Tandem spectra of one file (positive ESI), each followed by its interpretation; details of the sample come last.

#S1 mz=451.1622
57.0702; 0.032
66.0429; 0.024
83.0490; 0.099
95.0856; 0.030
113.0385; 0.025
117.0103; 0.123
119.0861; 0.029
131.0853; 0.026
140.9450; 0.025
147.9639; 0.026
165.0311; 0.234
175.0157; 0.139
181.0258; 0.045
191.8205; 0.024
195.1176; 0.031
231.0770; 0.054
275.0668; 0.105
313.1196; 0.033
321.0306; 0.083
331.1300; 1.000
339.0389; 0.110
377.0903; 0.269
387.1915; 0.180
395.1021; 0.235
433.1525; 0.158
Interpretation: Precursor loses H2O to 433.1525, C4H8 to 395.1021. Small ions: 83.0490 C5H7O+. It comes off at 5.5 min.

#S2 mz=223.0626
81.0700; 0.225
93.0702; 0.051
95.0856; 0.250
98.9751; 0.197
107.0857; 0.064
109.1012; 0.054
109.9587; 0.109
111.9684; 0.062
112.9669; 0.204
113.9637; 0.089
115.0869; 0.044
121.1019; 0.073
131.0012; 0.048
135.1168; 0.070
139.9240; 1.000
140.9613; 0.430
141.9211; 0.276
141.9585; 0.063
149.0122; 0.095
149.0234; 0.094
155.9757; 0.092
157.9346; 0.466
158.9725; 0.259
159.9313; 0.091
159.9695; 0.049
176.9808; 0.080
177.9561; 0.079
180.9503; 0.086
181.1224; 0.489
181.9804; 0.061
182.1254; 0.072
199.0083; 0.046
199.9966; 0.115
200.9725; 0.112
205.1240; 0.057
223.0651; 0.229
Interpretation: Likely inorganic or metal-containing ion. A better scan would help confirm this. Estimated probability 0.78. It comes off at 5.6 min.

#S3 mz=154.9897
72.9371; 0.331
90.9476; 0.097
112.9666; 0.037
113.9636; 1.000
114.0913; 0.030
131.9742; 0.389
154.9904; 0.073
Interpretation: Likely inorganic or metal-containing ion. Estimated probability 0.80. It comes off at 5.6 min.

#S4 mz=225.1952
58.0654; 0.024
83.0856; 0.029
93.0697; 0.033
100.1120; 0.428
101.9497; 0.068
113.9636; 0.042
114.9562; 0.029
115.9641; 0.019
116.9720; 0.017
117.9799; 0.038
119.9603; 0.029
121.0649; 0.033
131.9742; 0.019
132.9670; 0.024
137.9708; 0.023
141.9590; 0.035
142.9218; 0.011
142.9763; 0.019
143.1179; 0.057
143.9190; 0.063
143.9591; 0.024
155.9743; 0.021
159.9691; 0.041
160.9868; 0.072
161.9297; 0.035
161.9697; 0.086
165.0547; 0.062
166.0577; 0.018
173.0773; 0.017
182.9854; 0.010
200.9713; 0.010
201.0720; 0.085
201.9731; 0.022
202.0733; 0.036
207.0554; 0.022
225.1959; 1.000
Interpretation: Tentatively Dicyclohexylurea, O=C(NC1CCCCC1)NC1CCCCC1 (C13H24N2O, [M+H]+). Estimated probability 0.56. It comes off at 5.6 min.
Possible structures for C13H24N2O [M+H]+ (probability): Dicyclohexylurea, O=C(NC1CCCCC1)NC1CCCCC1, p=0.56; something else, p=0.44
Assigned peaks: 225.1959: C13H25N2O+ (precursor); 143.1179: C7H15N2O+; 121.0649: C8H9O+; 100.1120: C6H14N+; 93.0697: C7H9+; 83.0856: C6H11+; 58.0654: C3H8N+

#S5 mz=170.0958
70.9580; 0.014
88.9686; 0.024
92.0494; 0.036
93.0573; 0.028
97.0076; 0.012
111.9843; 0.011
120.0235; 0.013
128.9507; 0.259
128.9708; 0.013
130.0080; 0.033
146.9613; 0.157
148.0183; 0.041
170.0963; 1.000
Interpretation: Tentative composition C12H12N+. It comes off at 5.7 min.

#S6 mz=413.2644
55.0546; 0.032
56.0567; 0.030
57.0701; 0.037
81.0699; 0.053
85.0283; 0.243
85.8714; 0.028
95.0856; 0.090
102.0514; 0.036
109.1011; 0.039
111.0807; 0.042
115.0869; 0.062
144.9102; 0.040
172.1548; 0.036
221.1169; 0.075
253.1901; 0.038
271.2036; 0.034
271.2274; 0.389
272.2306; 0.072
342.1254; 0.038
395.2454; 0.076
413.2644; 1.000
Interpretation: C24H38NaO4+; most likely C24H38O4 as [M+Na]+. No structure assigned. A better scan would help confirm this. Estimated probability 0.78. It comes off at 5.7 min.
Possible structures for C24H38O4 [M+Na]+ (probability): Apocholic acid, CC(CCC(=O)O)C1CCC2=C3CCC4CC(O)CCC4(C)C3CC(O)C21C, p=0.34; something else, p=0.66
Assigned peaks: 413.2644: C24H38NaO4+ (precursor); 271.2274: C16H31O3+; 271.2036: C17H28NaO+; 221.1169: C13H17O3+; 111.0807: C7H11O+; 109.1011: C8H13+; 95.0856: C7H11+; 85.0283: C4H5O2+; 81.0699: C6H9+; 57.0701: C4H9+; 55.0546: C4H7+

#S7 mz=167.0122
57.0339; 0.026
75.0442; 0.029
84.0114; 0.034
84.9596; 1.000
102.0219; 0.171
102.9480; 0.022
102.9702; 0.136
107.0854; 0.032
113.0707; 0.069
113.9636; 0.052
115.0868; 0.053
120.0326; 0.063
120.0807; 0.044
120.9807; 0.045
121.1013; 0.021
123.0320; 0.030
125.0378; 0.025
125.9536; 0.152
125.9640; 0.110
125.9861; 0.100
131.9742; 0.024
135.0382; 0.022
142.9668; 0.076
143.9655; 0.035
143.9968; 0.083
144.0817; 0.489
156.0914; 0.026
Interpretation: Probably not a sample metabolite as such: calcium adduct ion, CaC5H7N2O2+. Estimated probability 0.60. It comes off at 5.7 min.

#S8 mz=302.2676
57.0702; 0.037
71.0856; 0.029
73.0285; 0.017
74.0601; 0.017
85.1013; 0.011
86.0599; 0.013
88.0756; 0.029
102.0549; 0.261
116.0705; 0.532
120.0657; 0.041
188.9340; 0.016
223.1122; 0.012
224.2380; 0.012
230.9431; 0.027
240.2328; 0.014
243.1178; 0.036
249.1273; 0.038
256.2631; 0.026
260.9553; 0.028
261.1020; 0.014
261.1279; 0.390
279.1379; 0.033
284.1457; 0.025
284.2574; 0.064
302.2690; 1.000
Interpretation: [M+H]+ of C17H35NO3; probably CCCCCCCCCCCCCNC(C(=O)O)C(C)O or a near isomer. Estimated probability 0.75. It comes off at 5.7 min.
Possible structures for C17H35NO3 [M+H]+ (probability): CCCCCCCCCCCCCNC(C(=O)O)C(C)O, p=0.75; 3-hydroxy-2-(tetradecylamino)propanoic acid, CCCCCCCCCCCCCCNC(CO)C(=O)O, p=0.04; something else, p=0.21
Assigned peaks: 302.2690: C17H36NO3+ (precursor); 284.2574: C17H34NO2+; 256.2631: C16H34NO+; 120.0657: C4H10NO3+; 116.0705: C5H10NO2+; 102.0549: C4H8NO2+; 88.0756: C4H10NO+; 71.0856: C5H11+; 57.0702: C4H9+

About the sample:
Species: Gorilla gorilla
Acquired on: Q Exactive
Run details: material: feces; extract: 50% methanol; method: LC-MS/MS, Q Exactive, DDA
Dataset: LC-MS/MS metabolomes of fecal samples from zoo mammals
